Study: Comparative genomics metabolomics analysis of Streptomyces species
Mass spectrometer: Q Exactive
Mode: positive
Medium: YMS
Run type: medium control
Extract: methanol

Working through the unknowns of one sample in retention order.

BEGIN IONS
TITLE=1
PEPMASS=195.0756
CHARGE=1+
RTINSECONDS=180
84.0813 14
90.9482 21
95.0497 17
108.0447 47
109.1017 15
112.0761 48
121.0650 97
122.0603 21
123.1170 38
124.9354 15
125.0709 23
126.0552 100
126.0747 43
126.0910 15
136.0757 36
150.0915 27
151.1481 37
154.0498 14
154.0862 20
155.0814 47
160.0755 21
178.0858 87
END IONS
Best ion formula, uncertain: C9H11N2O3+. A better scan would help confirm this. Confidence 0.83.
Chance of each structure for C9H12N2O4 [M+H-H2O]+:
  0.33 O=C(O)CC1NC(=O)C2CCCN2C1=O
  0.67 something else
Fragment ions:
  95.0497 = C6H7O+
  108.0447 = C6H6NO+
  112.0761 = C6H10NO+
  121.0650 = C8H9O+
  122.0603 = C7H8NO+
  125.0709 = C6H9N2O+
  126.0552 = C6H8NO2+
  136.0757 = C8H10NO+
  154.0498 = C7H8NO3+

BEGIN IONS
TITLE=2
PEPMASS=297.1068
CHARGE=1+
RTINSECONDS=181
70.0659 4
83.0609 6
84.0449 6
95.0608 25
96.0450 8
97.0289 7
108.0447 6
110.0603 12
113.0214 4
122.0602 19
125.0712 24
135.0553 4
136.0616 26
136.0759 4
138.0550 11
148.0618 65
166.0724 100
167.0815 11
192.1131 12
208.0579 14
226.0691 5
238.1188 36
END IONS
Fragments with one fitting formula: 167.0815 C8H11N2O2+, 166.0724 C6H8N5O+, 148.0618 C6H6N5+, 138.0550 C7H8NO2+, 136.0616 C5H6N5+, 125.0712 C6H9N2O+, 122.0602 C7H8NO+, 110.0603 C6H8NO+, 108.0447 C6H6NO+, 97.0289 C5H5O2+, 95.0608 C5H7N2+, 84.0449 C4H6NO+, 83.0609 C4H7N2+. Commonly read as 136.0616 (protonated adenine), though other structures fit. Formula: undetermined. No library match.

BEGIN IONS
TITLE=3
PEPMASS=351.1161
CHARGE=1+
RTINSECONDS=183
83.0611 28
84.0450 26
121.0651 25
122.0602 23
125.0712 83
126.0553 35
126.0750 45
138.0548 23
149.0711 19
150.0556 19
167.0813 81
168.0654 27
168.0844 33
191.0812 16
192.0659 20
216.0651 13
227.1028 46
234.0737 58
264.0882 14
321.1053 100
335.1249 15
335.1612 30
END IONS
Losses from the precursor: CH2O to 321.1053. Fragments with one fitting formula: 168.0654 C8H10NO3+, 167.0813 C8H11N2O2+, 138.0548 C7H8NO2+, 126.0553 C6H8NO2+, 125.0712 C6H9N2O+, 122.0602 C7H8NO+, 121.0651 C8H9O+. Ranked ion formulas (unconfirmed): C14H20N2NaO7+ (69% of fragment height). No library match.
